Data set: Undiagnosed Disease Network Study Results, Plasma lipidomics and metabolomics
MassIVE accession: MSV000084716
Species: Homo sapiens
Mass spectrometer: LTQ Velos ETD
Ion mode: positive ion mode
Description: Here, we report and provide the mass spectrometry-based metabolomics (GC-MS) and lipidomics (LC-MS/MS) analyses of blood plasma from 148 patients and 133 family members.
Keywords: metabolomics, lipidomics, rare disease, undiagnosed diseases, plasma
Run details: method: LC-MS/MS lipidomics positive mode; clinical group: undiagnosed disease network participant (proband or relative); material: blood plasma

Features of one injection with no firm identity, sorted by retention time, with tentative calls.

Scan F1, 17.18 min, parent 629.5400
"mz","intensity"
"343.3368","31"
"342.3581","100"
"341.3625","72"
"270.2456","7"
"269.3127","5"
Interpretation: Ion formula probably C41H71O4+. The selected precursor is its M+2 isotope peak.

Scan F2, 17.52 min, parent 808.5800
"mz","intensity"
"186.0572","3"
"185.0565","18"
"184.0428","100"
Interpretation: Ion formula probably C46H81NO8P+. The selected precursor is its M+2 isotope peak. Confidence 0.54.

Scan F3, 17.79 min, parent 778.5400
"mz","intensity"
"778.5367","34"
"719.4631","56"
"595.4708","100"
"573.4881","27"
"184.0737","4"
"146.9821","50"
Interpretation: Assigned ions: 719.4631 C39H69NaO8P+, 146.9821 C2H5NaO4P+. Ion formula probably C42H78NNaO8P+. Confidence 0.51.

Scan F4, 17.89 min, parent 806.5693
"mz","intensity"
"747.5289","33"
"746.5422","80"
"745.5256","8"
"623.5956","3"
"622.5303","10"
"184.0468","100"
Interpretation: Ion formula probably C46H81NO8P+. A better scan would help confirm this.

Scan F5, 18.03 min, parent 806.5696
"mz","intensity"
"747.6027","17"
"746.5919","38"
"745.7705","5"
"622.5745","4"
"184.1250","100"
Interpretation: Probably PC 38:6, C46H80NO8P, as [M+H]+. Confidence 0.72.

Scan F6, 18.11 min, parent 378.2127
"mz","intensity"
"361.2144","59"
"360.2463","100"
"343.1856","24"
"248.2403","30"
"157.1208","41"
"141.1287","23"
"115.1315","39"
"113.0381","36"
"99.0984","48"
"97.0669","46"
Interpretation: By mass alone: 113.0381 C9H5+. Formula: undetermined. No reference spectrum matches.

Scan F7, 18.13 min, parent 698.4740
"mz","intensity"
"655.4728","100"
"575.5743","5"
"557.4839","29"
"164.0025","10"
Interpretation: The ion is C36H70NNaO8P+. A better scan would help confirm this.

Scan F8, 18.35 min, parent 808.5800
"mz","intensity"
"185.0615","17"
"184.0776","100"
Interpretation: Ion formula probably C46H81NO8P+. The selected precursor is its M+2 isotope peak.

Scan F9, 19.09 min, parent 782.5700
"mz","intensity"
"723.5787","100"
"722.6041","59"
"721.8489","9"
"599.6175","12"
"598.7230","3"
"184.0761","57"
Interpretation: Ion formula probably C44H81NO8P+.

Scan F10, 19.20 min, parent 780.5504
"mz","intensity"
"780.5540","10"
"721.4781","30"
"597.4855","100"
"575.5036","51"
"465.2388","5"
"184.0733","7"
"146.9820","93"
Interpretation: Precursor loses C3H9N to 721.4781. C42H80NNaO8P+; most likely C42H80NO8P as [M+Na]+. No structure assigned. Likely class: Glycerophospholipids. Confidence 0.83.

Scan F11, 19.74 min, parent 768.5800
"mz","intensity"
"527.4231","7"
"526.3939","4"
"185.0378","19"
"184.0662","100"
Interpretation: Ion formula probably C44H81NO7P+. The selected precursor is its M+2 isotope peak.

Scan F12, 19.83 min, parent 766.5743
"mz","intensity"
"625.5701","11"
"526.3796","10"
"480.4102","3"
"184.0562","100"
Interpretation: The ion is C44H81NO7P+. A better scan would help confirm this.

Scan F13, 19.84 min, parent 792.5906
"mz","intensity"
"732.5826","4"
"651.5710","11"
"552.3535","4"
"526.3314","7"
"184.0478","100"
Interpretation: Precursor loses C2H8NO4P to 651.5710. Ion formula probably C46H83NO7P+. A better scan would help confirm this.

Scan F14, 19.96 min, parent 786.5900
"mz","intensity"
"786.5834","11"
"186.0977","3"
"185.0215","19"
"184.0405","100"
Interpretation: Tentatively the lipid PC 36:3 (C44H82NO8P, [M+H]+). The selected precursor is its M+2 isotope peak. Confidence 0.50.

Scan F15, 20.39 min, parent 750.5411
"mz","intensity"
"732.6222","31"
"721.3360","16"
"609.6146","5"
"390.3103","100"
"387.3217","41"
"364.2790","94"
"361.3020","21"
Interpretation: Ion formula probably C43H77NO7P+. A better scan would help confirm this.

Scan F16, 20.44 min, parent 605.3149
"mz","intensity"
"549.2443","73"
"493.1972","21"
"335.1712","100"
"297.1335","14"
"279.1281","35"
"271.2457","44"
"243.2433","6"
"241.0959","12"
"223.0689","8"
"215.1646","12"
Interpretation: The ion is C33H51O6P2+. A better scan would help confirm this.

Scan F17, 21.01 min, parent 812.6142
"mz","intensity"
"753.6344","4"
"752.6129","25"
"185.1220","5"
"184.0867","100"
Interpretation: The ion is C46H87NO8P+. A better scan would help confirm this. Confidence 0.92.

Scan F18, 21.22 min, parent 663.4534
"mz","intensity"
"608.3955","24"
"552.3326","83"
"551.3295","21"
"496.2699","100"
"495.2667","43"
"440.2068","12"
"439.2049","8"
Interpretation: [M+H]+ of C42H63O4P, probably Tris(2,4-di-tert-butylphenyl)phosphate, CC(C)(C)c1ccc(OP(=O)(Oc2ccc(C(C)(C)C)cc2C(C)(C)C)Oc2ccc(C(C)(C)C)cc2C(C)(C)C)c(C(C)(C)C)c1.

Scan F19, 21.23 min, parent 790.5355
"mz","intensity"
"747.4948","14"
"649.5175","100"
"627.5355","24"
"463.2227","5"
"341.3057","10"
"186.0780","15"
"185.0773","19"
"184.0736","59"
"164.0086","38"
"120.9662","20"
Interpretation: Precursor loses C2H8NO4P to 649.5175. Ion formula probably C43H78NNaO8P+. A better scan would help confirm this. Confidence 0.74.

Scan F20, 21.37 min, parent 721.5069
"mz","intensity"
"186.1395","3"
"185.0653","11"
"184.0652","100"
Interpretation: Ion formula probably C38H73O12+. A better scan would help confirm this. Some main peaks are unassigned, so the spectrum may be mixed.

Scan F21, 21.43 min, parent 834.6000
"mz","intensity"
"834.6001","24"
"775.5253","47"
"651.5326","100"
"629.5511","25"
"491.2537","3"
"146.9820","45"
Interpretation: Precursor loses C3H9N to 775.5253. Ion formula probably C46H86NNaO8P+. Likely class: Glycerophospholipids. Confidence 0.59.

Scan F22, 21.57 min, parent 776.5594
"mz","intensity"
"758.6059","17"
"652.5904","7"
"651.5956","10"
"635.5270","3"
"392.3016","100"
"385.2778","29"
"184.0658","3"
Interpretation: The ion is C45H79NO7P+.

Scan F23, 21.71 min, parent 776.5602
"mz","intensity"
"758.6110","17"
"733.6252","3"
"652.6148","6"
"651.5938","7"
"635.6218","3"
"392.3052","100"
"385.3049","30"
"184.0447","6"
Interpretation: Ion formula probably C45H79NO7P+. A better scan would help confirm this. Confidence 0.78.

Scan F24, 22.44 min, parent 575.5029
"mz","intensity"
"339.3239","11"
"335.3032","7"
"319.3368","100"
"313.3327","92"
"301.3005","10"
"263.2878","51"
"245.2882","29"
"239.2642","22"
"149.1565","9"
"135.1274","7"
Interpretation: The ion is C37H67O4+. A better scan would help confirm this.

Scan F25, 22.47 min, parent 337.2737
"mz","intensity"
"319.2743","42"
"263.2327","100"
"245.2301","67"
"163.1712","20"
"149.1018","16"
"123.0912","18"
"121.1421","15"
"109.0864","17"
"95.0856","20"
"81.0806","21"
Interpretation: Ion formula probably C21H37O3+.

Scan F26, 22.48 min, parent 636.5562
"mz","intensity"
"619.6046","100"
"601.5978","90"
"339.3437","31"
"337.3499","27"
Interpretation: Likely inorganic or metal-containing ion. Confidence 0.80.

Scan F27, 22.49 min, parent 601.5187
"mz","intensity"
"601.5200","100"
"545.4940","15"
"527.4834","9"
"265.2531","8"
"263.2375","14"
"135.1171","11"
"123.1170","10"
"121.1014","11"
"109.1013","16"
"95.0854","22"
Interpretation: Ion formula probably C39H69O4+. Confidence 0.85.

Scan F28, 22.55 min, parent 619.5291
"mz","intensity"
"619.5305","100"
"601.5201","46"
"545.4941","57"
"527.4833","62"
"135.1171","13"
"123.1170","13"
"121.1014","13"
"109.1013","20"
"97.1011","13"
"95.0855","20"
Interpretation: Precursor loses H2O to 601.5201. Peaks explained: 601.5201 C39H69O4+, 545.4941 C36H65O3+, 527.4833 C36H63O2+, 95.0855 C7H11+. C39H71O5+; most likely C39H70O5 as [M+H]+. No structure assigned. Confidence 0.85.

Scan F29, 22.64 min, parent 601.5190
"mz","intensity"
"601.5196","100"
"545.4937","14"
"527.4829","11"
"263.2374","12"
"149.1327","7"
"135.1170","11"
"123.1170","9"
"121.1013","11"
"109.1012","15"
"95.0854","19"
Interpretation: Ion formula probably C39H69O4+. Confidence 0.85.

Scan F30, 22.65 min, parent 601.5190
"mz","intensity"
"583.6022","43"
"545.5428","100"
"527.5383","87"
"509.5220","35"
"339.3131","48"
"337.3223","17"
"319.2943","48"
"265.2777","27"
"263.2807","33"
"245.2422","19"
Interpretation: Ion formula probably C39H69O4+. A better scan would help confirm this.

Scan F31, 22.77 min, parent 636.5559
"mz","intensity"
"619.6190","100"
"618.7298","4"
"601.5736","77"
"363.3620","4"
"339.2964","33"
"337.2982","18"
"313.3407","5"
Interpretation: The ion is C39H74NO5+. A better scan would help confirm this. Some main peaks are unassigned, so the spectrum may be mixed.

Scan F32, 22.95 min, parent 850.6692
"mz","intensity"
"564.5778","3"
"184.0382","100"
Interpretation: The ion is C50H93NO7P+. A better scan would help confirm this.

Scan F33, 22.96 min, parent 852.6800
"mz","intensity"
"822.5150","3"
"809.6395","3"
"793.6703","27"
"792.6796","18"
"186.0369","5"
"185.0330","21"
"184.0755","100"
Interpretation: C50H95NO7P+; most likely C50H94NO7P as [M+H]+. No structure assigned. Likely class: Glycerophospholipids. A better scan would help confirm this. Confidence 0.92.

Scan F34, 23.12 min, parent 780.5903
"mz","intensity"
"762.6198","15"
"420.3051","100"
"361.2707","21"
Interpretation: Ion formula probably C45H83NO7P+.
